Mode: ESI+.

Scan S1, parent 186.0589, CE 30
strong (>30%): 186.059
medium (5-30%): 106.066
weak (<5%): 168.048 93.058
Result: Best ion formula, uncertain: C8H12NO2S+. This spectrum alone may not be enough to confirm it. Estimated probability 0.73. RT 1.1 min.
Assigned peaks: 93.058: C6H7N+•; 106.066: C7H8N+ (loss of CH4O2S); 168.048: C8H10NOS+ (loss of H2O); 186.059: C8H12NO2S+ (precursor)

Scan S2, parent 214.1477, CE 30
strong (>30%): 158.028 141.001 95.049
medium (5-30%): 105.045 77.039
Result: No annotation. The spectrum may be mixed. RT 1.1 min.

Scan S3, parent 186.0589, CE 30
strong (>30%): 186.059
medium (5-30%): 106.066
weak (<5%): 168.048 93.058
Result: Best ion formula, uncertain: C8H12NO2S+. This spectrum alone may not be enough to confirm it. Estimated probability 0.82. RT 1.2 min.
Assigned peaks: 93.058: C6H7N+•; 106.066: C7H8N+ (loss of CH4O2S); 168.048: C8H10NOS+ (loss of H2O); 186.059: C8H12NO2S+ (precursor)

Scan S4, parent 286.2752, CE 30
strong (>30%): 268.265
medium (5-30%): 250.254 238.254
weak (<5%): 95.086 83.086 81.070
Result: Ion C17H36NO2+, likely [M+H]+ of C17H35NO2; structure open. Estimated probability 1.00. RT 1.0 min.
Assigned peaks: 81.070: C6H9+; 95.086: C7H11+; 238.254: C16H32N+ (loss of CH4O2); 250.254: C17H32N+ (loss of 2 H2O); 268.265: C17H34NO+ (loss of H2O)

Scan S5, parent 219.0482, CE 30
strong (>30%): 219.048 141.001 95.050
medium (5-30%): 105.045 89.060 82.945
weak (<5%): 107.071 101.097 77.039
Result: [M+H]+ of C12H10O2S, probably Diphenylsulfone, O=S(=O)(c1ccccc1)c1ccccc1. Estimated probability 0.87. RT 1.0 min.
Assigned peaks: 95.050: C6H7O+; 141.001: C6H5O2S+ (piece *S(=O)(=O)c1ccccc1); 219.048: C12H11O2S+ (precursor)
Possible structures for C12H10O2S [M+H]+ (probability): Diphenylsulfone, O=S(=O)(c1ccccc1)c1ccccc1: 87%; something else: 13%

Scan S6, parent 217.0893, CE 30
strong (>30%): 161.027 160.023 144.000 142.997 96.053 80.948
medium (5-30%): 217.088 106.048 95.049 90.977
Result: Losses from the precursor: C4H8 to 161.027. Low-mass fragments fit 95.049 C6H7O+. RT 1.0 min.

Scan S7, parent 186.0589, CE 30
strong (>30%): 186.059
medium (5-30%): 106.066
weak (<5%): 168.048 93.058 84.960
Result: Best ion formula, uncertain: C8H12NO2S+. This spectrum alone may not be enough to confirm it. Estimated probability 0.74. RT 1.0 min.
Assigned peaks: 93.058: C6H7N+•; 106.066: C7H8N+ (loss of CH4O2S); 168.048: C8H10NOS+ (loss of H2O); 186.059: C8H12NO2S+ (precursor)

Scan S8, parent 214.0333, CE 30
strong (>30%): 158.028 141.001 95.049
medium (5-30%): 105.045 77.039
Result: Unassigned. The spectrum may be mixed. RT 1.1 min.

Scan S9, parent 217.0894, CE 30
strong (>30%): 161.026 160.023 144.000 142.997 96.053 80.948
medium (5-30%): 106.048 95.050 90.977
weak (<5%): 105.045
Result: Losses from the precursor: C4H8 to 161.026. Low-mass fragments fit 95.050 C6H7O+. RT 1.1 min.

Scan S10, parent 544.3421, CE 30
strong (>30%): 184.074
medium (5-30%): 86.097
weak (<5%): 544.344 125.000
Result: Tentatively the lipid LPC 20:4 (C28H50NO7P, [M+H]+). Estimated probability 0.53. RT 1.1 min.
Assigned peaks: 86.097: C5H12N+; 125.000: C2H6O4P+; 184.074: C5H15NO4P+; 544.344: C28H51NO7P+ (precursor)

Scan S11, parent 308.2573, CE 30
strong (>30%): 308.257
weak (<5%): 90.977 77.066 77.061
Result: Composition C17H35NNaO2+; not identified further. Another ion of the same compound would help confirm this. RT 1.0 min.

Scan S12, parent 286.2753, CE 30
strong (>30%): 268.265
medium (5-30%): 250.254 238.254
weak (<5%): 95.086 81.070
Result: Ion C17H36NO2+, likely [M+H]+ of C17H35NO2; structure open. Estimated probability 1.00. RT 1.1 min.
Assigned peaks: 81.070: C6H9+; 95.086: C7H11+; 238.254: C16H32N+ (loss of CH4O2); 250.254: C17H32N+ (loss of 2 H2O); 268.265: C17H34NO+ (loss of H2O)

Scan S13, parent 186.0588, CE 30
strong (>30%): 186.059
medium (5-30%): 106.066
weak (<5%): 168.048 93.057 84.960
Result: Best ion formula, uncertain: C8H12NO2S+. This spectrum alone may not be enough to confirm it. Estimated probability 0.69. RT 1.1 min.
Assigned peaks: 93.057: C6H7N+•; 106.066: C7H8N+ (loss of CH4O2S); 168.048: C8H10NOS+ (loss of H2O); 186.059: C8H12NO2S+ (precursor)

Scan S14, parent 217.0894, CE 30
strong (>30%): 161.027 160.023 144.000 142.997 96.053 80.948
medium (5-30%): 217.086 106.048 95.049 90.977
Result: Losses from the precursor: C4H8 to 161.027. Low-mass fragments fit 95.049 C6H7O+. RT 1.1 min.

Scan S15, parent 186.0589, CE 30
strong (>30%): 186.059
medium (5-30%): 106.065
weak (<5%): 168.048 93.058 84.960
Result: Best ion formula, uncertain: C8H12NO2S+. This spectrum alone may not be enough to confirm it. Estimated probability 0.81. RT 1.0 min.
Assigned peaks: 93.058: C6H7N+•; 106.065: C7H8N+ (loss of CH4O2S); 168.048: C8H10NOS+ (loss of H2O); 186.059: C8H12NO2S+ (precursor)

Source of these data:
Sample origin: Homo sapiens
Mass spectrometer: Thermo Q Exactive Plus Orbitrap
Method: CSH, positive mode
Material: jejunum lumen supernatant
Time: time point 19
This injection: factor: Time point 19
Title: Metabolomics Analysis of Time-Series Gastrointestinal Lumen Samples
